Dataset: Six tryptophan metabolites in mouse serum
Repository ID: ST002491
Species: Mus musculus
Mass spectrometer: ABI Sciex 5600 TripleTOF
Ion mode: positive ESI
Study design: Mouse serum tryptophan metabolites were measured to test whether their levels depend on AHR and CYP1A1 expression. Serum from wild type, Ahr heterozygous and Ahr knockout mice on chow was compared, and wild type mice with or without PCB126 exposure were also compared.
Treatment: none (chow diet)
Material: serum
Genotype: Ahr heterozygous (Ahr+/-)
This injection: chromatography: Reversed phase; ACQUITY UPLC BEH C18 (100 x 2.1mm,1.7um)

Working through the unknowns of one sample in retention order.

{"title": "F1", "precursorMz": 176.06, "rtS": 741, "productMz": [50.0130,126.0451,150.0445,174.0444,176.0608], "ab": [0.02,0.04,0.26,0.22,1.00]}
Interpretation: Reads as inorganic or metal-containing ion. This scan alone may not settle the call.

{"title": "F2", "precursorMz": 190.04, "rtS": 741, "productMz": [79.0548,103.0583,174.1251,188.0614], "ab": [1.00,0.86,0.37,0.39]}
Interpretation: Reads as inorganic or metal-containing ion. This scan alone may not settle the call.

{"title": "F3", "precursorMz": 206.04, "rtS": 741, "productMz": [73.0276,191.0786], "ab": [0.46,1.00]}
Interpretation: Reads as inorganic or metal-containing ion. This scan alone may not settle the call.

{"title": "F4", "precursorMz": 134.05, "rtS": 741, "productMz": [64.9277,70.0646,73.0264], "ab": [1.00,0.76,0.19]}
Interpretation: Reads as inorganic or metal-containing ion. This scan alone may not settle the call.

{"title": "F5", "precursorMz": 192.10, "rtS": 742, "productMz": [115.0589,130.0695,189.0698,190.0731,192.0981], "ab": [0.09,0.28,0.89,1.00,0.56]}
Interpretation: Reads as inorganic or metal-containing ion. This scan alone may not settle the call.

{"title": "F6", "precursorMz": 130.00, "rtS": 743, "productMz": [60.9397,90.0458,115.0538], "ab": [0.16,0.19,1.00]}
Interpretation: Reads as inorganic or metal-containing ion. This scan alone may not settle the call.

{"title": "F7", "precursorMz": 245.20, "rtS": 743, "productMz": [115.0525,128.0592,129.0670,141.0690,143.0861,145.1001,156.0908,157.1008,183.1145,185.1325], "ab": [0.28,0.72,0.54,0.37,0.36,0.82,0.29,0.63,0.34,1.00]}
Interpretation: Fragments with one fitting formula: 157.1008 C12H13+.

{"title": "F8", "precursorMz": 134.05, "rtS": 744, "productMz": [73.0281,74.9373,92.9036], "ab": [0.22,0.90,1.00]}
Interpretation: Reads as inorganic or metal-containing ion. This scan alone may not settle the call.

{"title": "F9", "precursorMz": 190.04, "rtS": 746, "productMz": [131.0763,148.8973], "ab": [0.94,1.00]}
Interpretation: Reads as inorganic or metal-containing ion. This scan alone may not settle the call.

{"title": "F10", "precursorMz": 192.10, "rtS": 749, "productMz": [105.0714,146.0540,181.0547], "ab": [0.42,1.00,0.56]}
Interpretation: Reads as inorganic or metal-containing ion. This scan alone may not settle the call.

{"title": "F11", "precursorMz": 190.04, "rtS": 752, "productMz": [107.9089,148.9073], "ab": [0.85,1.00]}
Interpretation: Reads as inorganic or metal-containing ion. This scan alone may not settle the call.

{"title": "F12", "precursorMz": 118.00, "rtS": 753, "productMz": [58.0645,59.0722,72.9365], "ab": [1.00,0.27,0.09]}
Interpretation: Reads as inorganic or metal-containing ion. This scan alone may not settle the call.

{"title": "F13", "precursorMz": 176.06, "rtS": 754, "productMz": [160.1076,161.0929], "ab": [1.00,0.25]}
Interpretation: Reads as inorganic or metal-containing ion. This scan alone may not settle the call.

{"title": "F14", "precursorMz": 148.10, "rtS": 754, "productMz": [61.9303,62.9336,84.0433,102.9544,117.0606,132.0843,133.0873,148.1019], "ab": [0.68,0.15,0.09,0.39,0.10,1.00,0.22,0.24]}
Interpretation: Reads as inorganic or metal-containing ion. This scan alone may not settle the call.

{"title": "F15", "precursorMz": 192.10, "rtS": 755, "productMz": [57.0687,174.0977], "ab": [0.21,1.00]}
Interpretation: Reads as inorganic or metal-containing ion. This scan alone may not settle the call.

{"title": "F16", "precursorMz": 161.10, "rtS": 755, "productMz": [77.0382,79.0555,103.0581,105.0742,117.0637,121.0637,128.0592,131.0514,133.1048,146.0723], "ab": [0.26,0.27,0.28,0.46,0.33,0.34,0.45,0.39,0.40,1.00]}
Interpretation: Reads as inorganic or metal-containing ion. This scan alone may not settle the call.

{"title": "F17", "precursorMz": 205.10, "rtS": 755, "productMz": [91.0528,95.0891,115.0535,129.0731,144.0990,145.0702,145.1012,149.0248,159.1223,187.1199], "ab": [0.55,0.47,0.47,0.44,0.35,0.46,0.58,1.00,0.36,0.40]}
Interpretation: Not annotated.

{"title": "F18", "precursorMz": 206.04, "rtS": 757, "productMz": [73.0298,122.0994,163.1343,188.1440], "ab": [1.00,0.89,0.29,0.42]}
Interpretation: Reads as inorganic or metal-containing ion. This scan alone may not settle the call.

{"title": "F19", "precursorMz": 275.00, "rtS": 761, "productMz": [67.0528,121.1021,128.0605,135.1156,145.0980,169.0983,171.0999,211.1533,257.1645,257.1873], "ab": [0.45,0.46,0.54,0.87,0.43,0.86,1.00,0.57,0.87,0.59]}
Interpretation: Not annotated.

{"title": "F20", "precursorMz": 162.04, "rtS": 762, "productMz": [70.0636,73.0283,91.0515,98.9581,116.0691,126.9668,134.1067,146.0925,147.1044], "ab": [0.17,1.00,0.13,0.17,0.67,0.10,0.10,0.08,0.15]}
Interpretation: Fragments with one fitting formula: 73.0283 C3H5O2+.

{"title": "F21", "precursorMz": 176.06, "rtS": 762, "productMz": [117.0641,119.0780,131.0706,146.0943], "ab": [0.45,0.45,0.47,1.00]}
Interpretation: Reads as inorganic or metal-containing ion. This scan alone may not settle the call.

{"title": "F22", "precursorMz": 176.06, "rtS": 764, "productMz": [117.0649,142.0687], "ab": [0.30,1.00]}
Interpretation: Reads as inorganic or metal-containing ion. This scan alone may not settle the call.

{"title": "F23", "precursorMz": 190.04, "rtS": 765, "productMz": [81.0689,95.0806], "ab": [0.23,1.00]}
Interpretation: Reads as inorganic or metal-containing ion. This scan alone may not settle the call.

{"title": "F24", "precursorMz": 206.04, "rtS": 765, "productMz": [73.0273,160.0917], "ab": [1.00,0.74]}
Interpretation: Reads as inorganic or metal-containing ion. This scan alone may not settle the call.

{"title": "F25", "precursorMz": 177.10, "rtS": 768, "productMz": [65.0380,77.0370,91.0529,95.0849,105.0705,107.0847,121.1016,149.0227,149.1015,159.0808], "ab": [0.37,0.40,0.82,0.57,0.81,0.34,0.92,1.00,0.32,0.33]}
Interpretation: Reads as inorganic or metal-containing ion. This scan alone may not settle the call.

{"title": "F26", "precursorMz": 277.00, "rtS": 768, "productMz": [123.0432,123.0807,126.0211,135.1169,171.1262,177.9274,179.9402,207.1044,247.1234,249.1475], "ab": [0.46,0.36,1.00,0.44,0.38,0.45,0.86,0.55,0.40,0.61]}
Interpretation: Unknown.

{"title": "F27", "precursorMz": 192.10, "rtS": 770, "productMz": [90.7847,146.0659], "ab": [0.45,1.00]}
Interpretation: Reads as inorganic or metal-containing ion. This scan alone may not settle the call.

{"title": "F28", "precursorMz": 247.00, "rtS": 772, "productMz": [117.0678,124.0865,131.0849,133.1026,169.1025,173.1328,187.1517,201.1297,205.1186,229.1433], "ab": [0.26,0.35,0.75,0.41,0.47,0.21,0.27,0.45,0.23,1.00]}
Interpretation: Not annotated.

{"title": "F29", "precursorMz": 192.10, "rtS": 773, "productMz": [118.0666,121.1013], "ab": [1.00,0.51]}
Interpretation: Reads as inorganic or metal-containing ion. This scan alone may not settle the call.

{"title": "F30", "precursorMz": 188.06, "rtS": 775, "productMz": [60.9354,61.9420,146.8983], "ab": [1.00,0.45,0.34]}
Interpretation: Reads as inorganic or metal-containing ion. This scan alone may not settle the call.
